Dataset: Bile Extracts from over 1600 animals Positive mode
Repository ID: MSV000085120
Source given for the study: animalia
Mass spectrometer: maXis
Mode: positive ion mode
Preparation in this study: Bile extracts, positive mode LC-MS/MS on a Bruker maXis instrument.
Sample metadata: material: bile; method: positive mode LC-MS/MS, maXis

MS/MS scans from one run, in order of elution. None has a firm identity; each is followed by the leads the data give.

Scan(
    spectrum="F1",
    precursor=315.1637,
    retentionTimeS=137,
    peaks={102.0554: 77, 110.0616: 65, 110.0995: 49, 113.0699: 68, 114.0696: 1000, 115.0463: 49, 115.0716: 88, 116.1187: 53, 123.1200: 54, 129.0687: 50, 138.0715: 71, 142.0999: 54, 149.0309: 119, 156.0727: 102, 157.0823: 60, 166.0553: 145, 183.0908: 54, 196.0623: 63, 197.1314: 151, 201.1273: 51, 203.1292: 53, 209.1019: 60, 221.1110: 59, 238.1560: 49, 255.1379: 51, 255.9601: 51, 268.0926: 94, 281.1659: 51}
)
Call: Small ions: 116.1187 C5H14N3+, 110.0616 C6H8NO+, 102.0554 C4H8NO2+. No formula scored well. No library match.

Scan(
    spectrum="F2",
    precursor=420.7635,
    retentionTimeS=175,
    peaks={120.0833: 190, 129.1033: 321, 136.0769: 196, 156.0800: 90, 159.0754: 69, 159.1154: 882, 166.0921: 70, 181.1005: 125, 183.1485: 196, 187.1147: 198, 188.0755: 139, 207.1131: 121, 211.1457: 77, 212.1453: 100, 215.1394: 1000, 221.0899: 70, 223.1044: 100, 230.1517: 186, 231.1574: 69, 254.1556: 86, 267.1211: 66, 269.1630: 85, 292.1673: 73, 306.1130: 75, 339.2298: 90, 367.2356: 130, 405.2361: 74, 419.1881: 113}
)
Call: Small ions: 136.0769 C8H10NO+, 129.1033 C6H13N2O+. No formula scored well. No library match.

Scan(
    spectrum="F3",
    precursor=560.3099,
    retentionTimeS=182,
    peaks={110.0718: (71, "C5H8N3+"), 114.0584: 60, 120.0846: 78, 129.1063: 215, 170.0818: (68, "C8H12NO3+"), 183.1473: 96, 185.1277: 58, 187.1127: (161, "C13H15O+"), 195.1178: (115, "C15H15+"), 201.1273: (231, "C14H17O+"), 203.1048: (527, "C8H15N2O4+"), 204.1069: 105, 213.1550: 56, 215.1446: (105, "C15H19O+"), 226.0868: (69, "C14H12NO2+"), 226.1162: (56, "C5H16N5O5+"), 229.1210: 255, 233.1668: (144, "C14H21N2O+"), 243.1264: 56, 244.1305: (57, "C10H18N3O4+"), 245.1250: (61, "C9H17N4O4+"), 259.1450: (74, "C15H19N2O2+"), 261.1517: 82, 300.0896: 124, 300.1564: (1000, "C13H22N3O5+"), 301.1571: 171, 315.1288: (122, "C12H19N4O6+"), 357.1872: (84, "C25H25O2+")}
)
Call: Likely formula C28H41N5O7 ([M+H]+, ion C28H42N5O7+). A better scan would help confirm this.
Candidates for C28H41N5O7 [M+H]+, with the chance of each: CCC(C)C(NC(=O)C(N)Cc1ccccc1)C(=O)N1CCCC1C(=O)N1CCCC1C(=O)NC(CO)C(=O)O (in silico) (7%); CCC(C)C(N)C(=O)NC(Cc1ccccc1)C(=O)N1CCCC1C(=O)N1CCCC1C(=O)NC(CO)C(=O)O (in silico) (5%); CC(C)CC(NC(=O)C(N)Cc1ccccc1)C(=O)N1CCCC1C(=O)N1CCCC1C(=O)NC(CO)C(=O)O (in silico) (3%); something else (85%)

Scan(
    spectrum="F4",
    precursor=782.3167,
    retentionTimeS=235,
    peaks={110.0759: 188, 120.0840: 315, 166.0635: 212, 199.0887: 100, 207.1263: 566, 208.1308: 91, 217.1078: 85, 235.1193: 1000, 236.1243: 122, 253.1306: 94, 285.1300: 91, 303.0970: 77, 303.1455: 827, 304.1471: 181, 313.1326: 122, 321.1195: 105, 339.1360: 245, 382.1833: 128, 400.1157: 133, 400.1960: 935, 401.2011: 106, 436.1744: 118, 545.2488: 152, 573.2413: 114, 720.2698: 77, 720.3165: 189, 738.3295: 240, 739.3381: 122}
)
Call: Precursor loses CO2 to 738.3295. No formula scored well. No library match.

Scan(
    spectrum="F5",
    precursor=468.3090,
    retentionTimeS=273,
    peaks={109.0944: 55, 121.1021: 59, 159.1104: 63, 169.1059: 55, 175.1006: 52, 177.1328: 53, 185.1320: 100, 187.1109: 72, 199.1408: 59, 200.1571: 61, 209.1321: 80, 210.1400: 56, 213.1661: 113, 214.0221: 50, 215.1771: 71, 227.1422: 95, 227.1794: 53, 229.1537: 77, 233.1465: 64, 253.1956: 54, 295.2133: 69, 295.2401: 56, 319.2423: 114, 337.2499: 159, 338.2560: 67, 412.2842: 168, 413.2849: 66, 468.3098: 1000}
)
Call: Small ions: 121.1021 C9H13+. No formula scored well. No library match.

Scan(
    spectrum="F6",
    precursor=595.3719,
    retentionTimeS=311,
    peaks={159.0935: 211, 160.0952: 112, 188.0271: 64, 188.0720: (1000, "C11H10NO2+"), 189.0767: 83, 199.1476: (141, "C15H19+"), 205.0990: (638, "C11H13N2O2+"), 209.1419: 104, 210.1375: 85, 213.1442: 80, 213.1667: 297, 227.1464: 149, 227.1742: (75, "C12H23N2O2+"), 229.1340: (63, "C14H17N2O+"), 239.1817: (115, "C18H23+"), 243.1775: 63, 282.1893: (69, "C12H28NO6+"), 287.1343: 70, 293.2206: 69, 295.1934: 132, 309.2171: (71, "C17H29N2O3+"), 309.2623: 67, 319.2401: 211, 337.2465: 436, 338.2599: 137, 541.3284: (253, "C31H45N2O6+ loss of C4H6"), 542.3274: (98, "C35H44NO4+ loss of 2 H2O + NH3"), 559.3587: (67, "C35H47N2O4+ loss of 2 H2O")}
)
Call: [M+H]+ of C35H50N2O6; best candidate, uncertain: Trp-CA, CC(CCC(=O)NC(Cc1c[nH]c2ccccc12)C(=O)O)C1CCC2C3C(O)CC4CC(O)CCC4(C)C3CC(O)C12C.
Candidates for C35H50N2O6 [M+H]+, with the chance of each: Trp-CA, CC(CCC(=O)NC(Cc1c[nH]c2ccccc12)C(=O)O)C1CCC2C3C(O)CC4CC(O)CCC4(C)C3CC(O)C12C (55%); CC(CCC(=O)n1cc(CC(N)C(=O)O)c2ccccc21)C1CCC2C3C(O)CC4CC(O)CCC4(C)C3CC(O)C12C (3%); something else (42%)

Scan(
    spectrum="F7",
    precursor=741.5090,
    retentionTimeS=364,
    peaks={235.1724: 132, 371.2578: (1000, "C24H35O3+"), 372.2614: 225}
)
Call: [2M+H]+ of C24H34O3; best candidate, uncertain: 3-oxochola-4,6-dien-24-oate, CC(CCC(=O)O)C1CCC2C3C=CC4=CC(=O)CCC4(C)C3CCC12C. Another ion of the same compound would help confirm this.

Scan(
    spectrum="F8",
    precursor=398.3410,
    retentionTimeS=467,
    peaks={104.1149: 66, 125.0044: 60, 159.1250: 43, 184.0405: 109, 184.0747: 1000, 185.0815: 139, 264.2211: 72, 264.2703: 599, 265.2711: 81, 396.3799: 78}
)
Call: Ranked ion formulas (unconfirmed): C27H44NO+, score 0.25. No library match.

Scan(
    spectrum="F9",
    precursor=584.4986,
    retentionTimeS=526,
    peaks={252.2706: (89, "C17H34N+"), 254.2878: 61, 264.2690: (1000, "C18H34N+"), 265.2533: (79, "C18H33O+"), 265.2755: 126, 282.2014: 47, 282.2740: 69, 283.2841: 53, 488.5157: 93, 490.5319: 51, 500.5182: (61, "C35H66N+ loss of C3O3"), 501.5341: 43, 518.5381: 52, 534.5256: 151, 535.5356: 68, 546.5228: 75, 564.5325: 147, 565.5180: 52, 567.5069: 45, 581.5618: 48, 581.5981: 85, 582.4883: 106, 582.5972: 129, 584.5066: (92, "C38H66NO3+ precursor")}
)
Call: Tentative composition C38H66NO3+.

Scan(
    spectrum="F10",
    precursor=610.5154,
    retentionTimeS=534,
    peaks={252.2696: (86, "C17H34N+"), 264.2686: (1000, "C18H34N+"), 265.2676: 155, 282.2791: (160, "C18H36NO+")}
)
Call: Likely the lipid Cer 40:7;O2 (C40H67NO3, [M+H]+).

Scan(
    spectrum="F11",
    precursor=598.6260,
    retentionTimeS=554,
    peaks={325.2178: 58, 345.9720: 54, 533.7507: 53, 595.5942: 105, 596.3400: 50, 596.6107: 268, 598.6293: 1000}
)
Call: Tentative composition C42H80N+.

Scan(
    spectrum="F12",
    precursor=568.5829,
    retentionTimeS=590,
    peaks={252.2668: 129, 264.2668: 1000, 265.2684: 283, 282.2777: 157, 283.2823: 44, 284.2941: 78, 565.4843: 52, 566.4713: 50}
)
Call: Ranked ion formulas (unconfirmed): C40H74N+, score 0.22. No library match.

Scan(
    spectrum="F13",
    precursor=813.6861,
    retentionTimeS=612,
    peaks={184.0766: (1000, "C12H10NO+"), 185.0808: 77, 186.0764: 50, 264.2735: 47}
)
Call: Likely formula C47H93N2O6P ([M+H]+, ion C47H94N2O6P+).

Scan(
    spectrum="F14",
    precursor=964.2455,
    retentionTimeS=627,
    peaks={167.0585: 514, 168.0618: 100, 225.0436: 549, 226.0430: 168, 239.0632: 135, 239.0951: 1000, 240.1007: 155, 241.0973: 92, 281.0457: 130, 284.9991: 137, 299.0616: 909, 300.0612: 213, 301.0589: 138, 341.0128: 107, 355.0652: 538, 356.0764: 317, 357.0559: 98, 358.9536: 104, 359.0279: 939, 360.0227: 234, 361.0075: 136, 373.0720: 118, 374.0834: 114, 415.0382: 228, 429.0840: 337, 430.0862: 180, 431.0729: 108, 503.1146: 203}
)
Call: Likely siloxane background ion.

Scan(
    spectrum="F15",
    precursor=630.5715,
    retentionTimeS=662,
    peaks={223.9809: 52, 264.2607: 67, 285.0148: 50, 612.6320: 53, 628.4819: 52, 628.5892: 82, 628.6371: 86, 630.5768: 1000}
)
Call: Tentative composition C39H77NNaO3+. Another ion of the same compound would help confirm this.

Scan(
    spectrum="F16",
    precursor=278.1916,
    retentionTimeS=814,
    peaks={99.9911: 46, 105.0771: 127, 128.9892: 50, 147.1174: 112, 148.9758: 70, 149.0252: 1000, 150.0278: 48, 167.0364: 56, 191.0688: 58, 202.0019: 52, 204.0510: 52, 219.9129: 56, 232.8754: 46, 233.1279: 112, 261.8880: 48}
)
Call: Small ions: 147.1174 C11H15+. Ranked ion formulas (unconfirmed): C20H24N+, score 0.33. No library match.
